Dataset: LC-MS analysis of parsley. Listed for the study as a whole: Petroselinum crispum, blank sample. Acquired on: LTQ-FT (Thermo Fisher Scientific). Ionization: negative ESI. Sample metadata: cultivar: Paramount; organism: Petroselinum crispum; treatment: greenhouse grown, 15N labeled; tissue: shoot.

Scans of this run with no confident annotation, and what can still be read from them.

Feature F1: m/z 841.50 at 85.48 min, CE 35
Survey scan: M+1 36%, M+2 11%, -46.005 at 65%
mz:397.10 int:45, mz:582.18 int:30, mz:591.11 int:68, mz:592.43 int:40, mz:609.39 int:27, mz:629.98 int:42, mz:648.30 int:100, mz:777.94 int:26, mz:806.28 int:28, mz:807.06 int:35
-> Best ion formula, uncertain: C44H73O15-. Another ion of the same compound would help confirm this.

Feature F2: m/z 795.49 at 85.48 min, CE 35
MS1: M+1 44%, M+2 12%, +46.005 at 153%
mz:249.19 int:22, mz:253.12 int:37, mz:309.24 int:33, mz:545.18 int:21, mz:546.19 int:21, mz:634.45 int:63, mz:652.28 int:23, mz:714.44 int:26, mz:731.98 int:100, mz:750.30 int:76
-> Best ion formula, uncertain: C43H71O13-. A better scan would help confirm this.

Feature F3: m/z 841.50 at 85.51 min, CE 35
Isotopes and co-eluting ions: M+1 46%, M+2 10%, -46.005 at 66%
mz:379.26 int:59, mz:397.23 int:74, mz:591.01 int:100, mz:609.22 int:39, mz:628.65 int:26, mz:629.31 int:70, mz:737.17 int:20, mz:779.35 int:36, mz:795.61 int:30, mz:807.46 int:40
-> Best ion formula, uncertain: C44H73O15-. Another ion of the same compound would help confirm this.

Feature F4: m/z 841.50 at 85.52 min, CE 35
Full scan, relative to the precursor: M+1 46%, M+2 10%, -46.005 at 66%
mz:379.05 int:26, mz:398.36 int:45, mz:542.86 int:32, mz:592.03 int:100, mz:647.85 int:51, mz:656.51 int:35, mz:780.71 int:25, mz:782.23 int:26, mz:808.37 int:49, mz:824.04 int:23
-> Best ion formula, uncertain: C44H73O15-. Another ion of the same compound would help confirm this.

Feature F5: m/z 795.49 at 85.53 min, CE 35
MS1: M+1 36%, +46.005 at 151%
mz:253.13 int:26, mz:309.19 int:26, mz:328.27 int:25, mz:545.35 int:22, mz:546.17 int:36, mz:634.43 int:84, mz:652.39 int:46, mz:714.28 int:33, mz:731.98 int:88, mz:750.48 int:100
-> Best ion formula, uncertain: C43H71O13-. A better scan would help confirm this.

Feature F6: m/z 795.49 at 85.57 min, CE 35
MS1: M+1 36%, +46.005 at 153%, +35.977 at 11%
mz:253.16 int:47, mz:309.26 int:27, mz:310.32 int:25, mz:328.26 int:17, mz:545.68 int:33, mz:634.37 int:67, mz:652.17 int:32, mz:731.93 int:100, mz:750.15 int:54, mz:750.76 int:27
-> Best ion formula, uncertain: C43H71O13-. A better scan would help confirm this.

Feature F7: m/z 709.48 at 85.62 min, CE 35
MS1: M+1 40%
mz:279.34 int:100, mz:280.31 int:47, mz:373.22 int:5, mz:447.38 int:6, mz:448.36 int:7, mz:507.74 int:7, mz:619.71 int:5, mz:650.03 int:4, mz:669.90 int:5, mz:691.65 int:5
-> Best ion formula, uncertain: C40H70O8P-. A better scan would help confirm this.

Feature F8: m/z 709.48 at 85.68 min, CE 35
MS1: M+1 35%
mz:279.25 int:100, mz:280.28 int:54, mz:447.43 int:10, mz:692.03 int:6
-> Tentatively CCCCCC=CCC=CCCCCCCCC(=O)OCC(COP(=O)(O)OC)OC(=O)CCCCCCCC=CCC=CCCCCC or a related isomer (C40H71O8P, [M-H]-). A better scan would help confirm this.

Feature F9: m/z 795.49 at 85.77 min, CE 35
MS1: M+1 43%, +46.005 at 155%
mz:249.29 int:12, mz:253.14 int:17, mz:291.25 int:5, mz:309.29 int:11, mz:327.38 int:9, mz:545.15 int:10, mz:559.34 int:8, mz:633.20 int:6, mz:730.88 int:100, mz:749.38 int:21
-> Best ion formula, uncertain: C43H71O13-. A better scan would help confirm this.

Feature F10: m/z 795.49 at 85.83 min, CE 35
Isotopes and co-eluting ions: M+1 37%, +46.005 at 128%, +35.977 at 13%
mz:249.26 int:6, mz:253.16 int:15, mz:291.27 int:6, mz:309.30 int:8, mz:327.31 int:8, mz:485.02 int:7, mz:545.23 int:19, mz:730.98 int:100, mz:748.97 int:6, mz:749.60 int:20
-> Best ion formula, uncertain: C43H71O13-. A better scan would help confirm this.

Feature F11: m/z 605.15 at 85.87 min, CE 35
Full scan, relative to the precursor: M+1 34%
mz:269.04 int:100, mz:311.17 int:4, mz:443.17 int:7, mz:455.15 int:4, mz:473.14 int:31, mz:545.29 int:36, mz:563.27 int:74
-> Best ion formula, uncertain: C28H29O15-. This spectrum alone may not be enough to confirm it.

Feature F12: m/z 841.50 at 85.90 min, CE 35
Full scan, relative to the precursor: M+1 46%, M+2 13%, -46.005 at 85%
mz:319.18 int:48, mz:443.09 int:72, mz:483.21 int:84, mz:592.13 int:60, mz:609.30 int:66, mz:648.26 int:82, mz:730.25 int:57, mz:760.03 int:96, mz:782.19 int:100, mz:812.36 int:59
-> Best ion formula, uncertain: C44H73O15-. Another ion of the same compound would help confirm this.

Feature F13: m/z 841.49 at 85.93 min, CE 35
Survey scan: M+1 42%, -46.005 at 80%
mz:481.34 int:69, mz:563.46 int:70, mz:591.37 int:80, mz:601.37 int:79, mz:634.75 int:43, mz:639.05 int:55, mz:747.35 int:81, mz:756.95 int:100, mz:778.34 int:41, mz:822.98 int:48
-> Best ion formula, uncertain: C44H73O15-. Another ion of the same compound would help confirm this.

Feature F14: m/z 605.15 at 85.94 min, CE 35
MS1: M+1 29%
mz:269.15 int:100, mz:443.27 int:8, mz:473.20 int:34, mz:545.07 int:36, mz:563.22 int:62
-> Best ion formula, uncertain: C28H29O15-. This spectrum alone may not be enough to confirm it.

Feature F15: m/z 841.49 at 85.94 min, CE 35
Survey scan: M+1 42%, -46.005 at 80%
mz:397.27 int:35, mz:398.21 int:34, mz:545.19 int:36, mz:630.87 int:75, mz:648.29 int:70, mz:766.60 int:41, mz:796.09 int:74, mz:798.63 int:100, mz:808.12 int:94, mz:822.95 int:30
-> Best ion formula, uncertain: C44H73O15-. Another ion of the same compound would help confirm this.

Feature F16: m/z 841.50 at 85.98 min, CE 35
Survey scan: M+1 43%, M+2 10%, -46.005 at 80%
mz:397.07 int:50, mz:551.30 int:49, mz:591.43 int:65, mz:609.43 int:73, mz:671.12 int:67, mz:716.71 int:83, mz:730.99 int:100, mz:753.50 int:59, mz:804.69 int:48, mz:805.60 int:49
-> Best ion formula, uncertain: C44H73O15-. Another ion of the same compound would help confirm this.

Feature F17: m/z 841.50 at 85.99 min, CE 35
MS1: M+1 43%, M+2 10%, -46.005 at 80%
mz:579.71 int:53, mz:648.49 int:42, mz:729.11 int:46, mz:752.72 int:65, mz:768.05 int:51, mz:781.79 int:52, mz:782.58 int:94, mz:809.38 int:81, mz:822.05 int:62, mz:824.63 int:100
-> Best ion formula, uncertain: C44H73O15-. Another ion of the same compound would help confirm this.

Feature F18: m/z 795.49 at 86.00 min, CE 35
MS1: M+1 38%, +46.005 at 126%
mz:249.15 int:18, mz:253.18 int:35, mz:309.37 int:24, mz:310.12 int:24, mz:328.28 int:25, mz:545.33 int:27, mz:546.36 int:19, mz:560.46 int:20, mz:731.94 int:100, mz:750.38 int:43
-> Best ion formula, uncertain: C43H71O13-. A better scan would help confirm this.

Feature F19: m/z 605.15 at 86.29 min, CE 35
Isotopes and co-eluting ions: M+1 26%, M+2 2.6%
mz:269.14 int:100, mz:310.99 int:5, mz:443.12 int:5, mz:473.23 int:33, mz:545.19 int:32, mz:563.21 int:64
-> Best ion formula, uncertain: C28H29O15-. A better scan would help confirm this.

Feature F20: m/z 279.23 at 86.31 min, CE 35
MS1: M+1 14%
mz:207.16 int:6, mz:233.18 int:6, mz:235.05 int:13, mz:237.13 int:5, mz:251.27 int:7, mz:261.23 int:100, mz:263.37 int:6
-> Best ion formula, uncertain: C18H31O2-. A better scan would help confirm this.

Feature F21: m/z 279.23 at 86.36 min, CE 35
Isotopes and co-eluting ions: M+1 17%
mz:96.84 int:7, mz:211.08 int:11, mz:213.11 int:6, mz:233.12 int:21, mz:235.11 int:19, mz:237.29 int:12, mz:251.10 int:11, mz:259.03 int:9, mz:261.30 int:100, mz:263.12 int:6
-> Best ion formula, uncertain: C18H31O2-. A better scan would help confirm this.

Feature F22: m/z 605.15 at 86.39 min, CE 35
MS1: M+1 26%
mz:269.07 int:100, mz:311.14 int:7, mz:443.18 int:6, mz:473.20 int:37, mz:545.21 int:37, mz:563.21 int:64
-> Best ion formula, uncertain: C28H29O15-. A better scan would help confirm this.

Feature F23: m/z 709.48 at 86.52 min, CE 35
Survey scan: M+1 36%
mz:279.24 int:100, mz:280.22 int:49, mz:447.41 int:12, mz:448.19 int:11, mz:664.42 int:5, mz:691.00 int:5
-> Best ion formula, uncertain: C40H70O8P-. A better scan would help confirm this.

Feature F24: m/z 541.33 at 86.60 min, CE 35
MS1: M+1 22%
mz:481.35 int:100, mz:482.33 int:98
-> Ion formula C25H51NO9P-; adduct and structure open. What was isolated is the M+1 isotope of that ion.

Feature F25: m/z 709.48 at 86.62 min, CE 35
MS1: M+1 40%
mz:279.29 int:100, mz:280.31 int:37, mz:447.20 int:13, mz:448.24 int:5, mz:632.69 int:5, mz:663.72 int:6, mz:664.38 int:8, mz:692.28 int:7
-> Best ion formula, uncertain: C40H70O8P-. A better scan would help confirm this.

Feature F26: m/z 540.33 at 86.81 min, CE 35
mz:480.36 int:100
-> Ion formula C25H51NO9P-; adduct and structure open. A better scan would help confirm this.

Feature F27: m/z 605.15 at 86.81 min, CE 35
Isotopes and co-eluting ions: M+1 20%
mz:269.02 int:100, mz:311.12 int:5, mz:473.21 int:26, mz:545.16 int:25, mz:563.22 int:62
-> Best ion formula, uncertain: C28H29O15-. A better scan would help confirm this.

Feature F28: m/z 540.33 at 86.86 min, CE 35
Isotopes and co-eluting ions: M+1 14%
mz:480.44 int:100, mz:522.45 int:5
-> Ion formula C25H51NO9P-; adduct and structure open. A better scan would help confirm this.

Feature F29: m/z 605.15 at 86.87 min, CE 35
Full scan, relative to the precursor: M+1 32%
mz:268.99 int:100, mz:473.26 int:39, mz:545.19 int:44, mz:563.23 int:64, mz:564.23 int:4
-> Best ion formula, uncertain: C28H29O15-. A better scan would help confirm this.

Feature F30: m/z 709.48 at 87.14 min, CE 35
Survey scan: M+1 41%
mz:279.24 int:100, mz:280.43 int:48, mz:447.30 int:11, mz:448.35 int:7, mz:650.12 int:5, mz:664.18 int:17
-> Best ion formula, uncertain: C40H70O8P-. A better scan would help confirm this.
